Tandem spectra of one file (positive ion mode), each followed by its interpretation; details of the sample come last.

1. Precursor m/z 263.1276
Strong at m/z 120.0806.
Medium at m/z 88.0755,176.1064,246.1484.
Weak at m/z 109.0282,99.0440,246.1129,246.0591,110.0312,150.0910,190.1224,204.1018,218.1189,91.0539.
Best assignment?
Low-mass fragments fit 120.0806 C8H10N+, 109.0282 C6H5O2+, 99.0440 C5H7O2+, 91.0539 C7H7+, 88.0755 C4H10NO+. Possible markers: 120.0806 (phenylalanine immonium). No formula scored well. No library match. Eluted at 586 s.

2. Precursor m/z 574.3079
Strong at m/z 140.1069 [C8H14NO+].
Medium at m/z 158.0812 [C7H12NO3+],166.1230 [C10H16NO+],86.0962 [C5H12N+],243.0972 [C10H15N2O5+],186.0758 [C8H12NO4+],556.3591,555.3432,122.0963 [C8H12N+].
Weak at m/z 173.1283 [C8H17N2O2+],312.1183 [C13H18N3O6+],308.2212 [C18H30NO3+],212.1391 [C10H18N3O2+],514.3521.
What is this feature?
Likely formula C25H43N5O10 ([M+H]+, ion C25H44N5O10+). This scan alone may not settle the call. Eluted at 592 s.

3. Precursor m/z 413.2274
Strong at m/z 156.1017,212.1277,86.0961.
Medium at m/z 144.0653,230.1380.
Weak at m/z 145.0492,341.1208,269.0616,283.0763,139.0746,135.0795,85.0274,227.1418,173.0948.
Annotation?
Low-mass fragments fit 156.1017 C8H14NO2+, 145.0492 C6H9O4+, 144.0653 C6H10NO3+, 86.0961 C5H12N+. Possible markers: 86.0961 (leucine or isoleucine immonium). Formula candidates: C20H33N2O7+, score 0.47. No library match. Eluted at 662 s.

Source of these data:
Source given for the study: environmental samples
Acquired on: Q Exactive
Preparation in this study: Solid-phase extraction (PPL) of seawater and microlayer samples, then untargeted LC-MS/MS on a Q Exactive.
Run details: material: dissolved organic matter; setting: seaspray mesocosm; extract: solid-phase extraction (PPL)
Data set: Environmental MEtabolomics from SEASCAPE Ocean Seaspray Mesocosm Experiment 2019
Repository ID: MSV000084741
